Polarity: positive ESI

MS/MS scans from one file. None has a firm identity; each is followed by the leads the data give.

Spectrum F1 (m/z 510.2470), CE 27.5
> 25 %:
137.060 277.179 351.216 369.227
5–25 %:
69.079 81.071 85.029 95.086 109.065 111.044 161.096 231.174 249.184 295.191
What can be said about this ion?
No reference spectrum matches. Candidate ion formulas, none certain: C27H37NNaO7+ 0.09. Fragments with one fitting formula: 111.044 C6H7O2+, 109.065 C7H9O+, 95.086 C7H11+, 85.029 C4H5O2+.

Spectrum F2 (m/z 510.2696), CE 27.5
> 25 %:
181.086 [C10H13O3+]
5–25 %:
148.052 [C9H8O2+•] 166.062 [C9H10O3+•] 193.086 [C11H13O3+] 195.101 [C11H15O3+] 207.102 [C12H15O3+] 233.117 [C14H17O3+] 400.188 415.212 [C24H31O6+ loss of C2H9NO3] 433.223 [C24H33O7+ loss of C2H7NO2]
≤ 5 %:
137.060 151.075 [C9H11O2+] 176.083 177.091 [C11H13O2+]
What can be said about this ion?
Tentatively COc1cc(CC(CO)C(COC(C)=O)Cc2cc(OC)c(OC)c(OC)c2)cc(OC)c1OC or a related isomer (C26H36O9, [M+NH4]+). Estimated probability 0.52.
Ranked candidates for C26H36O9 [M+NH4]+: COc1cc(CC(CO)C(COC(C)=O)Cc2cc(OC)c(OC)c(OC)c2)cc(OC)c1OC, p=0.39; not listed, p=0.61

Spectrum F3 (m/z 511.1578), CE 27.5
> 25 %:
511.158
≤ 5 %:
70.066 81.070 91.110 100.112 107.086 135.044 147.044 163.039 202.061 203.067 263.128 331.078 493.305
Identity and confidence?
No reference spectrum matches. Formula: undetermined. Fragments with one fitting formula: 107.086 C8H11+, 100.112 C6H14N+, 81.070 C6H9+.

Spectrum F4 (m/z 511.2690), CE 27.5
> 25 %:
161.060 [C10H9O2+] 205.123 [C13H17O2+] 229.122 [C15H17O2+] 247.133 [C15H19O3+]
5–25 %:
93.070 [C7H9+] 95.086 [C7H11+] 107.086 [C8H11+] 175.076 [C11H11O2+] 191.070 [C11H11O3+] 214.099 [C14H14O2+•] 217.122 [C14H17O2+] 283.264 447.251 475.247 [C30H35O5+ loss of 2 H2O]
Annotation?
Tentative composition C30H39O7+. Estimated probability 0.88.

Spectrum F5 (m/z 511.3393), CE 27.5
> 25 %:
511.339 [C30H48NaO5+ (precursor)]
5–25 %:
467.349 [C29H48NaO3+ loss of CO2]
≤ 5 %:
149.023 [C8H5O3+] 193.050 [C10H9O4+] 237.076 [C12H13O5+] 238.080
Best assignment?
Likely formula C30H48O5 ([M+Na]+, ion C30H48NaO5+). Estimated probability 0.75.
Ranked candidates for C30H48O5 [M+Na]+: euscaphic acid, CC1CCC2(C(=O)O)CCC3(C)C(=CCC4C5(C)CC(O)C(O)C(C)(C)C5CCC43C)C2C1(C)O, p=0.16; Asiatic Acid, CC1CCC2(C(=O)O)CCC3(C)C(=CCC4C5(C)CC(O)C(O)C(C)(CO)C5CCC43C)C2C1C, p=0.12; bayogenin, CC1(C)CCC2(C(=O)O)CCC3(C)C(=CCC4C5(C)CC(O)C(O)C(C)(CO)C5CCC43C)C2C1, p=0.05; not listed, p=0.67

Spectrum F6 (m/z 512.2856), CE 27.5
> 25 %:
83.050 [C5H7O+] 91.055 [C7H7+] 95.050 [C6H7O+] 97.065 [C6H9O+] 105.070 [C8H9+] 161.060 [C10H9O2+] 199.112 [C14H15O+]
5–25 %:
79.055 [C6H7+] 109.065 [C7H9O+] 119.049 [C8H7O+] 133.065 [C9H9O+] 135.080 [C9H11O+] 145.065 [C10H9O+] 163.075 [C10H11O2+]
What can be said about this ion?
Tentative composition C26H42NO9+. Estimated probability 0.84.

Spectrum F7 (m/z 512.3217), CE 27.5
> 25 %:
81.070 [C6H9+] 93.070 [C7H9+] 95.086 [C7H11+] 105.070 [C8H9+] 107.086 [C8H11+] 119.086 [C9H11+] 133.101 [C10H13+] 159.117 [C12H15+] 177.127 [C12H17O+] 217.159 [C15H21O+] 256.263 [C16H34NO+] 283.263
5–25 %:
131.086 [C10H11+] 199.148 [C15H19+]
What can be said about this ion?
Tentative composition C27H46NO8+. Estimated probability 0.88.

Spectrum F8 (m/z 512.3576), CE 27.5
> 25 %:
57.071 [C4H9+] 70.066 88.076 89.060 95.086 [C7H11+] 102.092 105.070 [C8H9+] 119.086 [C9H11+] 147.117 [C11H15+] 203.179 [C15H23+] 256.263 [C16H34NO+] 283.262
5–25 %:
133.086 133.101 [C10H13+]
Identity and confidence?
Tentative composition C28H50NO7+. Estimated probability 0.88.

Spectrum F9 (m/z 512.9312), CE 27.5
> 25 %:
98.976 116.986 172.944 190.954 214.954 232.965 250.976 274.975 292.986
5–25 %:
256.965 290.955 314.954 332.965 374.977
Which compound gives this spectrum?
Likely inorganic or metal-containing ion. Estimated probability 0.65.

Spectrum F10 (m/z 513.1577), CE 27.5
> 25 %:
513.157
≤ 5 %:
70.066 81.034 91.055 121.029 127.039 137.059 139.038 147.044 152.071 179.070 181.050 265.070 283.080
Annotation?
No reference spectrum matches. Formula: undetermined. Fragments with one fitting formula: 152.071 C8H10NO2+, 127.039 C6H7O3+, 91.055 C7H7+, 81.034 C5H5O+.

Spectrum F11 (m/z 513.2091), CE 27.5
> 25 %:
513.209 [C26H34NaO9+ (precursor)]
5–25 %:
453.187
≤ 5 %:
79.055 [C6H7+] 105.070 [C8H9+] 107.049 [C7H7O+] 151.075 [C9H11O2+] 163.075 [C10H11O2+] 165.091 [C10H13O2+] 167.070 [C9H11O3+] 177.091 [C11H13O2+] 411.179 [C22H28NaO6+ loss of C4H6O3]
Best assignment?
Composition C26H34NaO9+; not identified further. Likely class: Dibenzylbutane lignans. Estimated probability 0.98.

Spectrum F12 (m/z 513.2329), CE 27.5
> 25 %:
69.034 [C4H5O+] 81.034 [C5H5O+] 85.029 [C4H5O2+] 87.008 [C3H3O3+] 95.050 [C6H7O+] 109.029 [C6H5O2+] 127.039 [C6H7O3+] 165.127 [C11H17O+] 247.169 [C16H23O2+] 265.180 [C16H25O3+]
5–25 %:
97.029 [C5H5O2+] 105.019 [C3H5O4+] 109.101 [C8H13+] 145.049 [C6H9O4+]
Which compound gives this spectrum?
Tentative composition C25H37O11+. Estimated probability 0.57.

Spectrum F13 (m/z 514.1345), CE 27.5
> 25 %:
163.039 [C9H7O3+]
5–25 %:
89.039 [C7H5+] 117.034 [C8H5O+] 135.044 [C8H7O2+] 137.023 [C7H5O3+] 145.028 [C9H5O2+]
≤ 5 %:
69.095 79.055 91.055 95.050 107.050 131.085 187.075 263.128
What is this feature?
Tentative composition C25H24NO11+. Estimated probability 0.84.

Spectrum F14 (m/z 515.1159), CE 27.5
> 25 %:
471.126 [C22H24NaO10+ loss of CO2] 515.115 [C23H24NaO12+ (precursor)]
5–25 %:
266.055 [C14H11NaO4+•] 267.063 [C14H12NaO4+] 271.042 [C9H12NaO8+]
≤ 5 %:
85.029 [C4H5O2+] 91.055 [C7H7+] 97.029 [C5H5O2+] 109.028 [C6H5O2+] 163.039 [C9H7O3+] 227.052 [C8H12NaO6+] 335.034 429.116 [C20H22NaO9+ loss of C3H2O3] 472.132
What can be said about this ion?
Likely formula C23H24O12 ([M+Na]+, ion C23H24NaO12+). Estimated probability 0.89.
Ranked candidates for C23H24O12 [M+Na]+: O=C(O)CC(=O)OCC1OC(Oc2c(O)cc(O)cc2C=Cc2ccc(O)cc2)C(O)C(O)C1O (in silico), p=0.15; COc1cc(C=Cc2ccc(OC3OC(COC(=O)CC(=O)O)C(O)C(O)C3O)cc2)oc(=O)c1, p=0.09; not listed, p=0.76

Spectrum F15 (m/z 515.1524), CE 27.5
> 25 %:
105.070 [C8H9+] 133.065 [C9H9O+] 161.060 [C10H9O2+] 193.086 [C11H13O3+]
5–25 %:
79.055 [C6H7+] 103.055 [C8H7+] 115.054 [C9H7+] 118.041 131.049 [C9H7O+] 143.060 191.070 [C11H11O3+] 215.067 [C11H12NaO3+] 411.141 [C21H24NaO7+ loss of C3H4O4]
≤ 5 %:
163.075
What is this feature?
Tentative composition C24H28NaO11+. Estimated probability 0.51.
